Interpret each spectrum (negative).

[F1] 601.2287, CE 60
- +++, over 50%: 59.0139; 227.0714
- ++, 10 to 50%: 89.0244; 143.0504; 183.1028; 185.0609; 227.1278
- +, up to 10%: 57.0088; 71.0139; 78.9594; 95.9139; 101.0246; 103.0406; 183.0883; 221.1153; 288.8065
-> Composition C31H37O12-; not identified further. A better scan would help confirm this. (p = 0.94) The spectrum may be mixed. Retention 8.1 min.
Peak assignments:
59.0139: C2H3O2-
71.0139: C3H3O2-
89.0244: C3H5O3-
101.0246: C4H5O3-
143.0504: C10H7O-
183.0883: C6H15O6-
183.1028: C10H15O3-
185.0609: C12H9O2-
227.0714: C14H11O3-

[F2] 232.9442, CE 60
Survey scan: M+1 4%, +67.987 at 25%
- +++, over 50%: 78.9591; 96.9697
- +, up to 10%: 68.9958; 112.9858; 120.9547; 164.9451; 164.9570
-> Reads as inorganic or metal-containing ion. (p = 0.80). Retention 8.1 min.

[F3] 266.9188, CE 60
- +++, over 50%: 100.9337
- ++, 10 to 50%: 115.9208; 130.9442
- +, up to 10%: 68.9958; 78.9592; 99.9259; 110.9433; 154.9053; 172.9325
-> Reads as inorganic or metal-containing ion. (p = 0.80). Retention 8.1 min.

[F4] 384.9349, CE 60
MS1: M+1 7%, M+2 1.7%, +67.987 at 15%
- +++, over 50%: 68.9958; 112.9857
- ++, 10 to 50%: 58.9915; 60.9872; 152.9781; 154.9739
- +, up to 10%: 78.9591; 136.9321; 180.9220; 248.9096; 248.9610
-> Reads as inorganic or metal-containing ion. (p = 0.80). Retention 8.1 min.

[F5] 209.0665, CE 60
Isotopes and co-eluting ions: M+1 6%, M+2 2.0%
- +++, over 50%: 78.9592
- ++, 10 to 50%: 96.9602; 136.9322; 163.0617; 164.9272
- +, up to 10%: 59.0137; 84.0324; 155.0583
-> Ion formula probably C7H13O7-. Some main peaks are unassigned, so the spectrum may be mixed. Retention 8.1 min.

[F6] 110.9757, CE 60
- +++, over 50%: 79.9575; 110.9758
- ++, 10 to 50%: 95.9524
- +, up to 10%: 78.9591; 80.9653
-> [M-H]- of CH4O4S, probably Methyl bisulfate, COS(=O)(=O)O. Likely class: Organic sulfuric acids and derivatives. (p = 0.81). Retention 8.1 min.
Structure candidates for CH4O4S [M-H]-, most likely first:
Methyl bisulfate, COS(=O)(=O)O: 0.81
something else: 0.19
Peak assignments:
80.9653: HO3S- (loss of CH2O)
110.9758: CH3O4S- (precursor)

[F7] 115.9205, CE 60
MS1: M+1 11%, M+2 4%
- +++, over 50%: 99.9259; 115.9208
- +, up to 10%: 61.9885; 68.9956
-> Reads as inorganic or metal-containing ion. (p = 0.80). Retention 8.1 min.

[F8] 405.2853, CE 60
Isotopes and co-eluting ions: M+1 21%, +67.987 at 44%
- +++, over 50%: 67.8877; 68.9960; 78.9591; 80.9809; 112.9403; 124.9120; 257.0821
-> Ion formula probably C21H41O7-. A better scan would help confirm this. Some main peaks are unassigned, so the spectrum may be mixed. Retention 8.1 min.

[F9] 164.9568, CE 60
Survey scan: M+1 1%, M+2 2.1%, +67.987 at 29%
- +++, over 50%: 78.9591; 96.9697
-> Tentatively dihydroxymethyl dihydrogen phosphate, O=P(O)(O)OC(O)O (CH5O6P, [M+Na-2H]-). This ion alone may not settle the call. (p = 0.56). Retention 8.1 min.
Peak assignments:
78.9591: O3P- (loss of CH3NaO3)
96.9697: H2O4P- (loss of CHNaO2)

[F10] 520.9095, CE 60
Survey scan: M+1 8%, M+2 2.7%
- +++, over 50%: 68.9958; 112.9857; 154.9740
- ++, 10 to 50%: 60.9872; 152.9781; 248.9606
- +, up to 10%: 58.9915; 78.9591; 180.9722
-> Reads as inorganic or metal-containing ion. (p = 0.80). Retention 8.1 min.

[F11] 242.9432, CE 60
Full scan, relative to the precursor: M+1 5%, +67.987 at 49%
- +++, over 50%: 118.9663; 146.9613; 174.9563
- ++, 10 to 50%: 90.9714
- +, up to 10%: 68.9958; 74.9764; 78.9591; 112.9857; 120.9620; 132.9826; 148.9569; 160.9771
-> Reads as inorganic or metal-containing ion. (p = 0.80). Retention 8.1 min.

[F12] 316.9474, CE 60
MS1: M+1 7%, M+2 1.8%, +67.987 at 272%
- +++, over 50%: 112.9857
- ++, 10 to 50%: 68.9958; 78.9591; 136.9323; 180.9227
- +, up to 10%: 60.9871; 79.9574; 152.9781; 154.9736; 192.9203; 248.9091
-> Reads as inorganic or metal-containing ion. (p = 0.80). Retention 8.2 min.

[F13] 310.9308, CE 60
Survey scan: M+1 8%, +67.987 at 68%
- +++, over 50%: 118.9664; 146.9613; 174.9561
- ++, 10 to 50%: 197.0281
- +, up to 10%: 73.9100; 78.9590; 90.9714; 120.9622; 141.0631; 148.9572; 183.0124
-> Reads as inorganic or metal-containing ion. (p = 0.80). Retention 8.2 min.

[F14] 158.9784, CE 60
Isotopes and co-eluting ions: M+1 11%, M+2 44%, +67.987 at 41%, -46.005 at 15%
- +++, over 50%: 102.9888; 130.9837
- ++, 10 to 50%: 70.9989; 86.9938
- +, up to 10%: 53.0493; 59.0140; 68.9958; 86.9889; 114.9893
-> Probably not a sample metabolite as such: magnesium adduct ion, MgC3H3O6-. (p = 0.86). Retention 8.2 min.

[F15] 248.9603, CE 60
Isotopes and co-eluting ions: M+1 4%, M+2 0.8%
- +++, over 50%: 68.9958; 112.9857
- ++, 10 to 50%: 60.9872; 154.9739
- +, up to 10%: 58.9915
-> Reads as inorganic or metal-containing ion. (p = 0.80). Retention 8.2 min.

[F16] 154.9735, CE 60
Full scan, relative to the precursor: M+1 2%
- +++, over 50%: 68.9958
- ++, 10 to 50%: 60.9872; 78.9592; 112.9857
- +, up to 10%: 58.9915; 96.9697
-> Reads as inorganic or metal-containing ion. (p = 0.80). Retention 8.2 min.

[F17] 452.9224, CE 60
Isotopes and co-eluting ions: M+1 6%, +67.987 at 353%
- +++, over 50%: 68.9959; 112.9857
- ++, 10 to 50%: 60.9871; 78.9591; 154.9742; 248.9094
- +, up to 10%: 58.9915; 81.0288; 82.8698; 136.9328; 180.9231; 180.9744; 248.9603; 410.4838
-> Reads as inorganic or metal-containing ion. (p = 0.80). Retention 8.2 min.

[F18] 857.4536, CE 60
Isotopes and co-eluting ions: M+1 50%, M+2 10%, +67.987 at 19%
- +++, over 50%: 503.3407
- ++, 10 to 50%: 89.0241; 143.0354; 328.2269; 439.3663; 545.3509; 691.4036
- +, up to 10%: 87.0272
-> Likely formula C42H68O15 ([M+HCOO]-, ion C43H69O17-). Retention 8.2 min.

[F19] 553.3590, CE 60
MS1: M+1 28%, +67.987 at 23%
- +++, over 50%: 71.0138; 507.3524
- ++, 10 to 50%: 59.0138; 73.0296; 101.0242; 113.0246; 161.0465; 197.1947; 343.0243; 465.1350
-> Composition C27H53O11-; not identified further. (p = 1.00). Retention 8.2 min.
Peak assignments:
59.0138: C2H3O2-
71.0138: C3H3O2-
73.0296: C3H5O2-
101.0242: C4H5O3-
113.0246: C5H5O3-
161.0465: C6H9O5-

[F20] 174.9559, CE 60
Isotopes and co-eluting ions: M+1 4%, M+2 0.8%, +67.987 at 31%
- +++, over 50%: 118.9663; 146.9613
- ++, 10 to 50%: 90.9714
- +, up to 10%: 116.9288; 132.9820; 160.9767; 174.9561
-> Probably not a sample metabolite as such: calcium adduct ion, CaC3H3O6-. (p = 0.89). Retention 8.2 min.

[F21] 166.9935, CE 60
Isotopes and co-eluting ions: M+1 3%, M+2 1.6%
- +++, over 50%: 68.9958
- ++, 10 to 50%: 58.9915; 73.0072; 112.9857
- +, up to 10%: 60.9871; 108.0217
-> [M-H]- of C3H2F6O, probably Hexafluoro-2-propanol, OC(C(F)(F)F)C(F)(F)F. (p = 0.72). Retention 8.2 min.
Structure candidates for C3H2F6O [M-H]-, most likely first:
Hexafluoro-2-propanol, OC(C(F)(F)F)C(F)(F)F: 0.72
something else: 0.28
Peak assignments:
68.9958: CF3- (loss of C2HF3O)

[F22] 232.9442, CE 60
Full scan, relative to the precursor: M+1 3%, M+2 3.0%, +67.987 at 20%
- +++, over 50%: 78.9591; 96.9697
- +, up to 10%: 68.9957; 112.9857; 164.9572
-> Reads as inorganic or metal-containing ion. (p = 0.80). Retention 8.2 min.

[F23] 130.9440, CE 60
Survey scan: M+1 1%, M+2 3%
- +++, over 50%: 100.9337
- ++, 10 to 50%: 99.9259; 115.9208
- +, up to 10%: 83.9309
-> Reads as inorganic or metal-containing ion. (p = 0.80). Retention 8.2 min.

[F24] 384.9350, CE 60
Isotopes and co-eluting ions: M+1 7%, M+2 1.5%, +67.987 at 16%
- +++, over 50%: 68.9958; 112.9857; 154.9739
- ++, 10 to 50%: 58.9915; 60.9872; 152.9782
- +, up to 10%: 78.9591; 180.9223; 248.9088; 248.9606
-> Reads as inorganic or metal-containing ion. (p = 0.80). Retention 8.2 min.

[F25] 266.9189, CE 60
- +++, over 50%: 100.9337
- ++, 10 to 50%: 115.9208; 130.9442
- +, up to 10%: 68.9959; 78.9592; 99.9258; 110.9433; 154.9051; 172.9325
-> Reads as inorganic or metal-containing ion. (p = 0.80). Retention 8.3 min.

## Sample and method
Sample origin: Quercus ilex
MS platform: Thermo Q Exactive Orbitrap
Run details: method: negative mode; material: leaf; treatment: control (watered, not inoculated); time: day 12; chromatography: Reversed phase; ACQUITY UPLC BEH C18 (100 x 2.1mm,1.7um)
Study: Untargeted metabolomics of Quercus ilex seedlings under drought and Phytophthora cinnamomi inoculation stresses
